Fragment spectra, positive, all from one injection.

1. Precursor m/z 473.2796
VS (above 60% of base peak): 120.080 | S (25-60%): 185.092 [C8H13N2O3+], 143.117 [C7H15N2O+] | M (5-25%): 444.292, 331.207 [C19H29N3S+•], 314.692, 314.182, 298.176 [C14H24N3O4+], 280.166 [C14H22N3O3+], 232.140, 229.154 [C11H21N2O3+], 215.138 [C10H19N2O3+], 215.113 [C8H15N4O3+], 201.122 [C9H17N2O3+], 175.119 [C6H15N4O2+], 173.128 [C8H17N2O2+], 171.113 [C8H15N2O2+], 167.081 [C8H11N2O2+], 158.093 [C6H12N3O2+], 157.097 [C7H13N2O2+], 86.097 [C5H12N+], 70.066
Assignment: Likely formula C22H40N4O5S ([M+H]+, ion C22H41N4O5S+). This scan alone may not settle the call. Estimated probability 0.80. It comes off at 214 s.

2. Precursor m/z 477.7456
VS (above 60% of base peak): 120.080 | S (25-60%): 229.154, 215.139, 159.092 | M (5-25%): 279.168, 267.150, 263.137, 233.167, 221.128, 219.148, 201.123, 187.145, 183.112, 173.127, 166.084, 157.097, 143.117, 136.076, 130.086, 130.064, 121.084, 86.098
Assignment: Small ions: 159.092 C10H11N2+, 157.097 C7H13N2O2+, 130.086 C6H12NO2+, 130.064 C9H8N+. No confident formula. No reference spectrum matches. It comes off at 214 s.

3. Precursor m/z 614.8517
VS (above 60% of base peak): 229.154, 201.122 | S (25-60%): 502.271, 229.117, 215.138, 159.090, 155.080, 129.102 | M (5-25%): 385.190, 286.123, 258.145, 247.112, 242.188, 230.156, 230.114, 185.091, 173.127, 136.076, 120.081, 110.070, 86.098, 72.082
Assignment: Small ions: 136.076 C8H10NO+. No confident formula. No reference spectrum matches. It comes off at 214 s.

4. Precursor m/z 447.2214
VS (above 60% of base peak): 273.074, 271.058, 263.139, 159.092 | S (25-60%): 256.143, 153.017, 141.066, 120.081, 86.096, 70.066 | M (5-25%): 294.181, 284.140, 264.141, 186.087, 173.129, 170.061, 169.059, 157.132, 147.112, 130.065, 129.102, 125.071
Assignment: Small ions: 173.129 C8H17N2O2+, 159.092 C10H11N2+, 141.066 C6H9N2O2+, 130.065 C9H8N+, 125.071 C6H9N2O+, 86.096 C5H12N+. No confident formula. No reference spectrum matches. It comes off at 215 s.

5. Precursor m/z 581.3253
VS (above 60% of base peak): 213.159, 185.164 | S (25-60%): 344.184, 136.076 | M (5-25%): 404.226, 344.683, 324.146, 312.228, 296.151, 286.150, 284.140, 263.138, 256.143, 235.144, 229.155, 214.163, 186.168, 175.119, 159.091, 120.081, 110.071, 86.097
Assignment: Small ions: 159.091 C10H11N2+, 136.076 C8H10NO+, 110.071 C5H8N3+, 86.097 C5H12N+. No confident formula. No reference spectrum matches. It comes off at 217 s.

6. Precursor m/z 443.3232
VS (above 60% of base peak): 173.128 [C8H17N2O2+], 136.076 [C8H10NO+], 86.097 [C5H12N+] | S (25-60%): 245.185 [C12H25N2O3+], 213.159 [C11H21N2O2+], 185.166, 171.150, 120.080 | M (5-25%): 249.160, 231.171 [C11H23N2O3+], 214.162, 201.122, 199.179, 199.144 [C10H19N2O2+], 159.092 [C10H11N2+], 132.103 [C6H14NO2+], 130.087 [C6H12NO2+], 130.064 [C9H8N+], 129.099, 110.071 [C5H8N3+], 87.099, 72.081 [C4H10N+]
Assignment: Best ion formula, uncertain: C22H43N4O5+. Estimated probability 0.69. It comes off at 218 s.

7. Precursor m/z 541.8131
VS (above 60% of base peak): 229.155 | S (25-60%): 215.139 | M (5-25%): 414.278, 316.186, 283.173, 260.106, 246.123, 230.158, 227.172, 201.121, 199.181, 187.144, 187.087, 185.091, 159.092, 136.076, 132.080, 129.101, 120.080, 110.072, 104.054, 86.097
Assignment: Small ions: 159.092 C10H11N2+, 136.076 C8H10NO+, 132.080 C9H10N+. No confident formula. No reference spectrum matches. It comes off at 218 s.

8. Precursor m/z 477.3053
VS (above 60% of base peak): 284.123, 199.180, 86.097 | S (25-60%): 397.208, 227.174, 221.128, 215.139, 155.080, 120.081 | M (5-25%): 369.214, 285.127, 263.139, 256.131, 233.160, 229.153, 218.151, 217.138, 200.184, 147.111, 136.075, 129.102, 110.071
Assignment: Small ions: 110.071 C5H8N3+, 86.097 C5H12N+. No confident formula. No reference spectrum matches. It comes off at 219 s.

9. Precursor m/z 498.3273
VS (above 60% of base peak): 120.081 | S (25-60%): 187.144 [C9H19N2O2+] | M (5-25%): 389.215, 357.175 [C15H25N4O6+], 354.212 [C16H28N5O4+], 271.175, 261.159 [C15H21N2O2+], 247.145, 244.092 [C9H14N3O5+], 243.133 [C11H19N2O4+], 233.165 [C14H21N2O+], 229.153, 228.134 [C10H18N3O3+], 219.148 [C13H19N2O+], 215.138 [C10H19N2O3+], 186.125, 175.118 [C6H15N4O2+], 143.118 [C7H15N2O+], 136.074, 121.083, 86.097 [C5H12N+], 72.082
Assignment: Likely formula C24H43N5O6 ([M+H]+, ion C24H44N5O6+). This scan alone may not settle the call. Estimated probability 0.81. It comes off at 220 s.

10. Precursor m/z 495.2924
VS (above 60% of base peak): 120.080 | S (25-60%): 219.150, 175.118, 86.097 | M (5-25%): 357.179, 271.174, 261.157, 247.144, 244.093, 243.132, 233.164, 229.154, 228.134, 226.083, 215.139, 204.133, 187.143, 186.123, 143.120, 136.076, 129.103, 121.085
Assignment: Small ions: 136.076 C8H10NO+. No confident formula. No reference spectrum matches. It comes off at 220 s.

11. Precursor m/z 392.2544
VS (above 60% of base peak): 120.081 | S (25-60%): 86.097 [C5H12N+] | M (5-25%): 279.168, 233.164 [C14H21N2O+], 199.180 [C11H23N2O+], 155.082 [C7H11N2O2+], 132.101 [C6H14NO2+], 121.084 | W (below 5%): 369.201, 282.156, 255.110, 166.089, 159.091 [C10H11N2+], 133.091, 127.086 [C6H11N2O+], 103.052, 87.100
Assignment: Tentatively Phe-Leu-Ile, CCC(C)C(NC(=O)C(CC(C)C)NC(=O)C(N)Cc1ccccc1)C(=O)O or a related isomer (C21H33N3O4, [M+H]+). Likely class: Polypeptides. Estimated probability 0.52. It comes off at 221 s.

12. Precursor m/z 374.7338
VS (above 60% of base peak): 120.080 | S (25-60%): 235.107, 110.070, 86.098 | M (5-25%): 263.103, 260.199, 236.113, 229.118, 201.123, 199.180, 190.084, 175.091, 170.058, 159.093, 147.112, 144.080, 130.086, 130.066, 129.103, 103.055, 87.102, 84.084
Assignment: Small ions: 147.112 C6H15N2O2+, 130.086 C6H12NO2+, 103.055 C8H7+. No confident formula. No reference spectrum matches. It comes off at 222 s.

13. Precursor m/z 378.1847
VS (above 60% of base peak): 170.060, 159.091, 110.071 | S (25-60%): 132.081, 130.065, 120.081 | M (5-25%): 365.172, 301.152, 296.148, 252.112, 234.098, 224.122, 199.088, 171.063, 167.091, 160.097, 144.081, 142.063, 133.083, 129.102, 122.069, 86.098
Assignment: Small ions: 159.091 C10H11N2+, 132.081 C9H10N+, 130.065 C9H8N+, 110.071 C5H8N3+. No confident formula. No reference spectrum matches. It comes off at 224 s.

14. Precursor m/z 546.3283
VS (above 60% of base peak): 229.154 [C11H21N2O3+] | S (25-60%): 219.112 [C12H15N2O2+], 191.117 [C11H15N2O+] | M (5-25%): 230.158, 192.121, 136.075 [C8H10NO+], 120.080, 86.097 [C5H12N+] | W (below 5%): 328.225, 300.158, 220.116, 215.137, 201.122, 197.129, 183.149, 175.119, 173.128, 159.092 [C10H11N2+], 132.099, 121.084, 72.083, 70.067
Assignment: Best ion formula, uncertain: C28H44N5O6+. Likely class: Polypeptides. Estimated probability 0.87. It comes off at 224 s.

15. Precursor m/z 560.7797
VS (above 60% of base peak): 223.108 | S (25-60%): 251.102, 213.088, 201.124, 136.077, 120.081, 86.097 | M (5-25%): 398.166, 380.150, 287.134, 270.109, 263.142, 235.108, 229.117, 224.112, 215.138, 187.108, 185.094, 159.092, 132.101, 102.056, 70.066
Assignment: Small ions: 159.092 C10H11N2+. No confident formula. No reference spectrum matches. It comes off at 225 s.

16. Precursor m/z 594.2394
VS (above 60% of base peak): 478.263, 460.252 [C22H38NO9+], 335.237 [C24H31O+] | S (25-60%): 479.266, 461.252, 336.241, 267.135, 215.138 | M (5-25%): 572.253, 480.262 [C22H42NO8S+], 353.248 [C24H33O2+], 352.157 [C18H26NO4S+], 317.226 [C24H29+], 299.139, 253.158 [C18H21O+], 229.156, 227.142 [C16H19O+], 208.063 [C7H14NO4S+], 197.128, 187.145, 126.022 [C2H8NO3S+], 86.097
Assignment: Likely formula C26H43NO10S2 ([M+H]+, ion C26H44NO10S2+). Likely class: Steroids and steroid derivatives. Estimated probability 0.82. It comes off at 229 s.
Ranked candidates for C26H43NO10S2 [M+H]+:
  0.04 CC(CCC(=O)NCCS(=O)(=O)O)C1CCC2C3C(=O)CC4CC(OS(=O)(=O)O)CCC4(C)C3CC(O)C12C (in silico)
  0.03 CC(CCC(=O)NCCS(=O)(=O)O)C1CCC2C3C(OS(=O)(=O)O)CC4CC(=O)CCC4(C)C3CC(O)C12C (in silico)
  0.03 CC(CCC(=O)NCCS(=O)(=O)O)C1CCC2C3C(O)CC4CC(=O)CCC4(C)C3CC(OS(=O)(=O)O)C12C (in silico)
  0.90 other

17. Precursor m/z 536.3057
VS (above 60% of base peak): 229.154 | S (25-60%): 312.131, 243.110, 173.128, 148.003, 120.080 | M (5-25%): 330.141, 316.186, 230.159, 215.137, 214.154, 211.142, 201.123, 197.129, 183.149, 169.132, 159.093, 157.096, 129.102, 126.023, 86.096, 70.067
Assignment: Small ions: 86.096 C5H12N+. No confident formula. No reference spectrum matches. It comes off at 230 s.

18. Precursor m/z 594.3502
VS (above 60% of base peak): 215.138, 187.145 [C9H19N2O2+] | S (25-60%): 572.255, 478.263, 462.271 [C23H36N5O5+], 460.249, 337.253 [C24H33O+], 310.213 [C16H28N3O3+], 267.132, 197.127 [C8H15N5O+•], 120.081, 86.098 | M (5-25%): 480.277, 429.271, 355.262, 335.235, 316.184, 201.123 [C9H17N2O3+], 173.128 [C8H17N2O2+], 166.085 [C7H10N4O+•], 136.076 [C8H10NO+], 126.021
Assignment: Best ion formula, uncertain: C29H48N5O8+. Estimated probability 0.77. It comes off at 231 s.
Ranked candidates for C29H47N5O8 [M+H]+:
  0.10 CCC(C)C(NC(=O)C(NC(=O)C(CC(C)C)NC(=O)C(N)C(C)O)C(C)O)C(=O)NC(Cc1ccccc1)C(=O)O (in silico)
  0.90 other

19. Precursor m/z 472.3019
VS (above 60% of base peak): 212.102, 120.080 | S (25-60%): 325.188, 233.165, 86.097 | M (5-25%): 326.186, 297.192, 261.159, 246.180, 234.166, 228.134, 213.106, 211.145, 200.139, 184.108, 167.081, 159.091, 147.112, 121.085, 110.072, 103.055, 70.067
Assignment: Small ions: 159.091 C10H11N2+, 147.112 C6H15N2O2+, 86.097 C5H12N+. Ranked ion formulas (unconfirmed): C23H42N3O7+, score 0.22. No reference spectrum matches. It comes off at 232 s.

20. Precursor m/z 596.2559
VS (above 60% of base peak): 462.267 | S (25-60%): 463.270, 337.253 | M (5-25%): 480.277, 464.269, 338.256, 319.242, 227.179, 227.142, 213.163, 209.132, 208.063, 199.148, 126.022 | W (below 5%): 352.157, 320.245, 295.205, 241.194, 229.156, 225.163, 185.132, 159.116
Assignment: Ion formula C26H46NO10S2+; adduct and structure open. It comes off at 233 s.

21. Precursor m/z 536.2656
VS (above 60% of base peak): 411.249 [C24H36NaO4+], 148.004 [C2H7NNaO3S+] | S (25-60%): 536.264 [C26H43NNaO7S+ precursor], 518.253 [C26H41NNaO6S+ loss of H2O] | M (5-25%): 534.217, 520.267, 519.257, 502.258, 501.247, 500.242, 412.254, 393.244, 337.252, 335.237, 149.999 [C5H5NNaOS+], 147.077 [C8H12NaO+] | W (below 5%): 462.261, 375.233 [C21H36NaO2S+], 161.133, 149.008, 130.049 [C5H8NO3+], 126.020
Assignment: Tentatively CC(CCC(=O)NCCS(=O)(=O)O)C1CCC2C3C(O)CC4CC(O)CCC4(C)C3CC(=O)C12C or a related isomer (C26H43NO7S, [M+Na]+). Likely class: Steroids and steroid derivatives. Estimated probability 0.60. It comes off at 247 s.

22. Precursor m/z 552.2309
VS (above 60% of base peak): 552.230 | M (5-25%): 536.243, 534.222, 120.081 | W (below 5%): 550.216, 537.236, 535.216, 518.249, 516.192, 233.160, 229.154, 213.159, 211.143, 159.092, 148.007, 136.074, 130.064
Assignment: Best ion formula, uncertain: C24H34N5O10+. The call may need more than this one scan. It comes off at 247 s.

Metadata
Sample origin: Mus musculus
Acquired on: impact
Method: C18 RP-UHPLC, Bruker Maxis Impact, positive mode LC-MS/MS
Keywords: GNPS, Metabolomics, mus musculus
